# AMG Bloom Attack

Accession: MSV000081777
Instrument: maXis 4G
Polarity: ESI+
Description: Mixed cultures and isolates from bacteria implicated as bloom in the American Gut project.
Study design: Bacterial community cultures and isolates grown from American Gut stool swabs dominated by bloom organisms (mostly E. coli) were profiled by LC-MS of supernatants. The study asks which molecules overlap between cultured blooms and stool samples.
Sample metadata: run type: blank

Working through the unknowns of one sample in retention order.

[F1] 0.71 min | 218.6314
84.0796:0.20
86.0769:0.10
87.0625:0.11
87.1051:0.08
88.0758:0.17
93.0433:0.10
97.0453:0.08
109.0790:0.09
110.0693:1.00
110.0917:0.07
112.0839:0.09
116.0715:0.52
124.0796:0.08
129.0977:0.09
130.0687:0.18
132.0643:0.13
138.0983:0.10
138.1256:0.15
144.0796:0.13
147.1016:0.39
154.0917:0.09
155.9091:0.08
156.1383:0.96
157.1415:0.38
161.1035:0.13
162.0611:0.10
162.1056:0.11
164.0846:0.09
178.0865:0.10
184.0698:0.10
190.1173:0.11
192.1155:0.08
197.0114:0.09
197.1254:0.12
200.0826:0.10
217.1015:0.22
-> Unassigned.

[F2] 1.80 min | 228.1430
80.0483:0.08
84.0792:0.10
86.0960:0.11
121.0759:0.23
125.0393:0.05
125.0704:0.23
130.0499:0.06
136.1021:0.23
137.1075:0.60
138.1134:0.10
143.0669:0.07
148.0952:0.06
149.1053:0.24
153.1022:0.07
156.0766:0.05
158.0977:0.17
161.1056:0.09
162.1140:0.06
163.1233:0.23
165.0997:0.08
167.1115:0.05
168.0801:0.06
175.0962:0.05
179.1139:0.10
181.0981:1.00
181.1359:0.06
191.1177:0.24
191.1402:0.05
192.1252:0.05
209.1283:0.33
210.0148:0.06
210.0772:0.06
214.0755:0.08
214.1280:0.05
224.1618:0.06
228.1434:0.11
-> Small ions: 86.0960 C5H12N+.

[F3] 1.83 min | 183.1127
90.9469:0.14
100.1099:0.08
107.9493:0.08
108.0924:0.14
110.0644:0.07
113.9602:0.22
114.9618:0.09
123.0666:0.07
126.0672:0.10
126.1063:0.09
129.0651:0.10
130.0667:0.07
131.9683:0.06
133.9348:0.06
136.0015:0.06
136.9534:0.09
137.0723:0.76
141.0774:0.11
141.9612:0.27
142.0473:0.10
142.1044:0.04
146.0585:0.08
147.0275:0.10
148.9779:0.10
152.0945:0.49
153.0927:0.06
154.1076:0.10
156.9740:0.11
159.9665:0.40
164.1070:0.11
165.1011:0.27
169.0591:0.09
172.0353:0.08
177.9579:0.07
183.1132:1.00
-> Neutral losses: H2O to 165.1011. Ion formula probably C9H15N2O2+.

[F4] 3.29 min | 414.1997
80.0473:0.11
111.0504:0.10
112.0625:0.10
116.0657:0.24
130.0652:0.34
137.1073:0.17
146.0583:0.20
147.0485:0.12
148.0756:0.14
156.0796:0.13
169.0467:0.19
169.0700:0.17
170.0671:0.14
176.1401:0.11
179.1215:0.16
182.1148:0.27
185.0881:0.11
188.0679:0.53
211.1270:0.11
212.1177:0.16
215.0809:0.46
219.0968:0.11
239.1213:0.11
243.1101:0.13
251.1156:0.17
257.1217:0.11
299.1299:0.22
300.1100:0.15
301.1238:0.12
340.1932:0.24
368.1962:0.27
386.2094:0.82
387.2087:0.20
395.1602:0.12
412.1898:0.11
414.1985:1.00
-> Neutral losses: CH2O2 to 368.1962. Ion formula probably C22H28N3O5+. This scan alone may not settle the call.

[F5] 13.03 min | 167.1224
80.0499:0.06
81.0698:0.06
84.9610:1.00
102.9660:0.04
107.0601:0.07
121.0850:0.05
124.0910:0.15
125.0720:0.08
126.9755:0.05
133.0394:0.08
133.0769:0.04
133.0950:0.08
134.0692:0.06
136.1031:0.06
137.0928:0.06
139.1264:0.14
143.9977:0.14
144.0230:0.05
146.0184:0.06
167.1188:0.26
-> Neutral losses: CO to 139.1264.
